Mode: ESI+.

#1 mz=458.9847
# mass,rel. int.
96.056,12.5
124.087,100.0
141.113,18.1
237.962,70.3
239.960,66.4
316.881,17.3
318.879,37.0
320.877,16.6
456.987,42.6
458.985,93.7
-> Likely inorganic or metal-containing ion. Observed at 6.7 min.

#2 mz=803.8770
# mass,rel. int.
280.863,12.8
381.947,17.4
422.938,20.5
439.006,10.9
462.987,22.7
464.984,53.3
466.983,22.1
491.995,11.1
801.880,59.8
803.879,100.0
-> Unknown. Observed at 7.0 min.

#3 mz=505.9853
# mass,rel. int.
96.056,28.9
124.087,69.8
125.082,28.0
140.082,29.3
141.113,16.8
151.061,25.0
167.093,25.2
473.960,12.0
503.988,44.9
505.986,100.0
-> Precursor loses CH4O to 473.960. By mass alone: 167.093 C7H11N4O+, 151.061 C6H7N4O+, 141.113 C6H13N4+, 140.082 C6H10N3O+, 125.082 C5H9N4+, 124.087 C6H10N3+, 96.056 C4H6N3+. Observed at 6.9 min.

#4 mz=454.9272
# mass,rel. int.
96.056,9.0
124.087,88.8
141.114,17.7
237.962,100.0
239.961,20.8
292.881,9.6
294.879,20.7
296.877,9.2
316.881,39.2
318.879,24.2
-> Likely inorganic or metal-containing ion. Observed at 6.7 min.

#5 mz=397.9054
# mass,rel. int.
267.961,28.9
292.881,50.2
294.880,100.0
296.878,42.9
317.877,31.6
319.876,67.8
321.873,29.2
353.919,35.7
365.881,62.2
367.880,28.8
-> Likely inorganic or metal-containing ion. Observed at 7.2 min.

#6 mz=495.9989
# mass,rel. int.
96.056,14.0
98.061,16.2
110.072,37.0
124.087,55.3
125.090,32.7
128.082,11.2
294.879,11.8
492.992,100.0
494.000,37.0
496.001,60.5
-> By mass alone: 128.082 C5H10N3O+, 124.087 C6H10N3+, 110.072 C5H8N3+, 96.056 C4H6N3+. Often a marker: 110.072 (histidine immonium); isomers are possible. Observed at 6.8 min.

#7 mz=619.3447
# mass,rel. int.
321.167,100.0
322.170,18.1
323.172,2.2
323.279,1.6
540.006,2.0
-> Ion formula probably C32H52NaO10+. Observed at 8.0 min.
Peaks: 321.167 C16H26NaO5+

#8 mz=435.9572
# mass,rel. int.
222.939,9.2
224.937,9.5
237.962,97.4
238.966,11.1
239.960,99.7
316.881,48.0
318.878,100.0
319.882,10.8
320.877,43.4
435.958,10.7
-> Likely inorganic or metal-containing ion. Observed at 7.6 min.

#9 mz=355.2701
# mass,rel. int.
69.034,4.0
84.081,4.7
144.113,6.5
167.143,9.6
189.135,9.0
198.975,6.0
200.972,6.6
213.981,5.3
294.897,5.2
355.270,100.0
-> Ion C18H35N4O3+, likely [M+H]+ of C18H34N4O3; structure open. Likely class: Carboxylic acids and derivatives. This scan alone may not settle the call. Observed at 7.0 min.
Peaks: 69.034 C4H5O+ | 84.081 C5H10N+ | 144.113 C6H14N3O+ | 167.143 C11H19O+ | 189.135 C7H17N4O2+ | 355.270 precursor

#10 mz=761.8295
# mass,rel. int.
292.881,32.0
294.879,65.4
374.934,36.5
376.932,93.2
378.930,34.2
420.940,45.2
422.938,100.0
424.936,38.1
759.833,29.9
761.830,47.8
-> Unassigned. Observed at 6.9 min.

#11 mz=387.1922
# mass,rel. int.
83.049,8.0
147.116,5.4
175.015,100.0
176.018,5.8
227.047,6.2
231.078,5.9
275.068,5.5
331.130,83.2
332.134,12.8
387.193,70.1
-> Ion formula probably C19H32O6P+. Observed at 8.4 min.
Possible structures for C19H31O6P [M+H]+ (probability): CC(C)(C)c1ccc(OP2(=O)OCC(CO)(CO)CO2)c(C(C)(C)C)c1 (in silico) 0.18 | none of these 0.82
Peaks: 83.049 C5H7O+ | 147.116 C11H15+ | 175.015 C6H8O4P+ | 227.047 C10H12O4P+ | 231.078 C10H16O4P+ | 275.068 C11H16O6P+ | 331.130 C15H24O6P+ | 387.193 precursor

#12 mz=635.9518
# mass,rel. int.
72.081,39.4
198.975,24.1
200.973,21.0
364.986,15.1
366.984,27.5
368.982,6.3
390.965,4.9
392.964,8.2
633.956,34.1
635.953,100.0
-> Likely inorganic or metal-containing ion. Observed at 7.4 min.

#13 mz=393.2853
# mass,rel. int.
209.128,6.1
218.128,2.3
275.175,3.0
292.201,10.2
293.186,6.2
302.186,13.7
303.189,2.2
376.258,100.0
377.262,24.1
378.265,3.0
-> [M+NH4]+ of C21H33N3O3; best candidate, uncertain: CC(C)(C)C(=O)Nc1cc(NC(=O)C(C)(C)C)cc(NC(=O)C(C)(C)C)c1. Likely class: Benzene and substituted derivatives. Observed at 8.3 min.
Possible structures for C21H33N3O3 [M+NH4]+ (probability): CC(C)(C)C(=O)Nc1cc(NC(=O)C(C)(C)C)cc(NC(=O)C(C)(C)C)c1 0.67 | N-[3,5-bis(2-methylbutanoylamino)phenyl]-2-methylbutanamide, CCC(C)C(=O)Nc1cc(NC(=O)C(C)CC)cc(NC(=O)C(C)CC)c1 0.05 | none of these 0.28
Peaks: 209.128 C11H17N2O2+ | 292.201 C16H26N3O2+ | 293.186 C16H25N2O3+ | 376.258 C21H34N3O3+

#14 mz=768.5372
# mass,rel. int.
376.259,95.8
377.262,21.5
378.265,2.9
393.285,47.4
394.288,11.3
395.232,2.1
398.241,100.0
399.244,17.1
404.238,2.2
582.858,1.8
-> [2M+NH4]+ of C21H33N3O3; best candidate, uncertain: CC(C)(C)C(=O)Nc1cc(NC(=O)C(C)(C)C)cc(NC(=O)C(C)(C)C)c1. Likely class: Benzene and substituted derivatives. Another ion of the same compound would help confirm this. Observed at 8.3 min.
Peaks: 376.259 C21H34N3O3+ | 393.285 C21H37N4O3+

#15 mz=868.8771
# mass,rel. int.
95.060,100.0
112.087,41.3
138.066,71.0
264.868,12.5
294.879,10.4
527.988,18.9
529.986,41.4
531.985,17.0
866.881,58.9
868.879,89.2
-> By mass alone: 138.066 C6H8N3O+, 112.087 C5H10N3+, 95.060 C5H7N2+. Observed at 7.4 min.

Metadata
Sample origin: Pseudoceratina (sponge)
Extract: dichloromethane-methanol (1:1)
Material: frozen sponge tissue
Method: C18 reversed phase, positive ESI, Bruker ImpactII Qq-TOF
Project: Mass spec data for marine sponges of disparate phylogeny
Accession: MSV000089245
